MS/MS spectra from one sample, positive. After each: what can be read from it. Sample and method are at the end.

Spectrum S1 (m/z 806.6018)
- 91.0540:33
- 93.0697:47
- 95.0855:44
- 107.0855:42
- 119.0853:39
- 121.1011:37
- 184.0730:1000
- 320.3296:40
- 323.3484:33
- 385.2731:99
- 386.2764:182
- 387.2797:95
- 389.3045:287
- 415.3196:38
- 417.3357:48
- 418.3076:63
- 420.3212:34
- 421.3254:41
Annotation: Best ion formula, uncertain: C47H85NO7P+. Confidence 0.80. Eluted at 60.0 min.
Peak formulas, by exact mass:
93.0697 C7H9+
95.0855 C7H11+
107.0855 C8H11+
184.0730 C5H15NO4P+
320.3296 C22H42N+
385.2731 C25H37O3+
389.3045 C25H41O3+
417.3357 C27H45O3+
418.3076 C22H45NO4P+

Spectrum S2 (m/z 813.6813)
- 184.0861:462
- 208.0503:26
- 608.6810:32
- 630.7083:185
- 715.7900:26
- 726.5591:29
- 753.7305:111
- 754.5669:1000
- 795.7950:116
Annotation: Best ion formula, uncertain: C47H94N2O6P+. This scan alone may not settle the call. Much of the strong signal is not assigned to this ion. Eluted at 60.1 min.

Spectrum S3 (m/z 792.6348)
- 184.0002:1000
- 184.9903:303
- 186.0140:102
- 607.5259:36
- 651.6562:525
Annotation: Best ion formula, uncertain: C44H89NO8P+. What was isolated is the M+2 isotope of that ion. Confidence 0.55. Eluted at 60.1 min.

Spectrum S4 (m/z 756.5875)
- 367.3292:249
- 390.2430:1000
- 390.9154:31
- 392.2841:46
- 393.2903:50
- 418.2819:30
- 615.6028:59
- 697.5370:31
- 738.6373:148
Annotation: Best ion formula, uncertain: C43H83NO7P+. This scan alone may not settle the call. Eluted at 60.1 min.

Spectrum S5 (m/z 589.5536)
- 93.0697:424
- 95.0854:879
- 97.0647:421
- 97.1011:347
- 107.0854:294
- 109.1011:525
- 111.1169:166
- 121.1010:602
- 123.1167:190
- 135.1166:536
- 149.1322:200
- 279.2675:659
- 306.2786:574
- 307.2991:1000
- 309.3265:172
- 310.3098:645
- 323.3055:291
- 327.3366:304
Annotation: Best ion formula, uncertain: C39H73O3+. Confidence 0.59. Eluted at 60.1 min.
Peak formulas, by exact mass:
93.0697 C7H9+
95.0854 C7H11+
97.0647 C6H9O+
97.1011 C7H13+
107.0854 C8H11+
109.1011 C8H13+
111.1169 C8H15+
121.1010 C9H13+
123.1167 C9H15+
135.1166 C10H15+
149.1322 C11H17+
279.2675 C19H35O+
307.2991 C21H39O+

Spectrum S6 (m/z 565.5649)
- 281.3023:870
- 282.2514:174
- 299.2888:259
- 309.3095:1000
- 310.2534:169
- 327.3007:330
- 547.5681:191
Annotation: The ion is C36H73N2O2+. This scan alone may not settle the call. Much of the strong signal is not assigned to this ion. Eluted at 60.1 min.

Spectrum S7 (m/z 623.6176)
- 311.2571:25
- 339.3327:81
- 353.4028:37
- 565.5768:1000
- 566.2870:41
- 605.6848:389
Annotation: Reads as inorganic or metal-containing ion. This scan alone may not settle the call. Confidence 0.78. Eluted at 60.1 min.

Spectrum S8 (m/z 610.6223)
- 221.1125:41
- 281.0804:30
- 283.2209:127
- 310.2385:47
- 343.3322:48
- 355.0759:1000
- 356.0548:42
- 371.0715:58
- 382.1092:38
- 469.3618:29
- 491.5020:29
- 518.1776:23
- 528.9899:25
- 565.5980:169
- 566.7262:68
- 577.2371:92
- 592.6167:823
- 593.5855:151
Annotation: Reads as siloxane background ion. This scan alone may not settle the call. Confidence 0.93. Eluted at 60.2 min.

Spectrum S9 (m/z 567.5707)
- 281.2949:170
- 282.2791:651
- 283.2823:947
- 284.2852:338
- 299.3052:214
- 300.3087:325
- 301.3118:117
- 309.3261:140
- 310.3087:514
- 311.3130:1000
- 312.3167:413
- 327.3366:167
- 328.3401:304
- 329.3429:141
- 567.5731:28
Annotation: The ion is C36H73N2O2+. What was isolated is the M+2 isotope of that ion. Eluted at 60.2 min.

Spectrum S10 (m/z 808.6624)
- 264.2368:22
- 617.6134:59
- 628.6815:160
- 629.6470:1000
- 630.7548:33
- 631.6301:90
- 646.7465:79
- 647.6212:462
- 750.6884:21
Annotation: Tentatively the lipid HexCer 42:3;O2 (C48H89NO8, [M+H]+). This scan alone may not settle the call. Confidence 0.58. Eluted at 60.3 min.

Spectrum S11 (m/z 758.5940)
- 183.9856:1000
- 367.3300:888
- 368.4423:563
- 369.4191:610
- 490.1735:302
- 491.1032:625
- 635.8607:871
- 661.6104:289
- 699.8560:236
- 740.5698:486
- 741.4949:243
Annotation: Best ion formula, uncertain: C43H83NO7P+. What was isolated is the M+2 isotope of that ion. Eluted at 60.3 min.

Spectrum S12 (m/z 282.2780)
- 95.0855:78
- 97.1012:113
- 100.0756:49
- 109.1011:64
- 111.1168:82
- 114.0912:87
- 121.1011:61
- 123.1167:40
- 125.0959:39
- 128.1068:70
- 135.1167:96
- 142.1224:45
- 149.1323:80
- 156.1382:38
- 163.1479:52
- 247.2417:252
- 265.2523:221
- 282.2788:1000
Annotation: Tentatively the lipid FA 18:1 amide (C18H35NO, [M+H]+). Confidence 0.53. Eluted at 60.5 min.
Peak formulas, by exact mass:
95.0855 C7H11+ (loss of C11H25NO)
97.1012 C7H13+ (loss of C11H23NO)
100.0756 C5H10NO+ (loss of C13H26)
109.1011 C8H13+ (loss of C10H23NO)
111.1168 C8H15+ (loss of C10H21NO)
114.0912 C6H12NO+ (loss of C12H24)
121.1011 C9H13+ (loss of C9H23NO)
123.1167 C9H15+ (loss of C9H21NO)
125.0959 C8H13O+ (loss of C10H23N)
128.1068 C7H14NO+ (loss of C11H22)
135.1167 C10H15+ (loss of C8H21NO)
142.1224 C8H16NO+ (loss of C10H20)
149.1323 C11H17+ (loss of C7H19NO)
156.1382 C9H18NO+ (loss of C9H18)
247.2417 C18H31+ (loss of H2O + NH3)
265.2523 C18H33O+ (loss of NH3)
282.2788 C18H36NO+ (precursor)

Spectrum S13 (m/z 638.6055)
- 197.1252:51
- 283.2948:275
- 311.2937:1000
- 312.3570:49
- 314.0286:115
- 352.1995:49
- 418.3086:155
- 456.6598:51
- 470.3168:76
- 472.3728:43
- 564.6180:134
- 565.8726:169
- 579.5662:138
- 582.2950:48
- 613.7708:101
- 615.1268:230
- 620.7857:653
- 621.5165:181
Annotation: Best ion formula, uncertain: C40H80NO4+. Eluted at 60.6 min.

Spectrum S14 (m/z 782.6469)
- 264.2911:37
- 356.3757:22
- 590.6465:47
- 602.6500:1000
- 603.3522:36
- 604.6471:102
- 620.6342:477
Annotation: The ion is C46H88NO8+. This scan alone may not settle the call. Eluted at 60.6 min.

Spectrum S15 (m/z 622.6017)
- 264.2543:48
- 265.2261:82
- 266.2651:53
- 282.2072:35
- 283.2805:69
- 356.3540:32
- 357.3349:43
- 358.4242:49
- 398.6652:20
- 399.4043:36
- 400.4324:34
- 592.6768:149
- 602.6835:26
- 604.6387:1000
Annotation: Reads as inorganic or metal-containing ion. This scan alone may not settle the call. Confidence 0.78. Eluted at 60.6 min.

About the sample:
Sample origin: Mus musculus
MS platform: LTQ Orbitrap Velos
Material: brain cortex
Method: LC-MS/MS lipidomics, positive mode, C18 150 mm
Extract: MPLEx chloroform/methanol, lipid phase
Treatment: wild-type West Nile virus
Time: 1 days
Strain: C57BL/6J
Data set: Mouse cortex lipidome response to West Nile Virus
Keywords: omics, lipidomics, WNV
Repository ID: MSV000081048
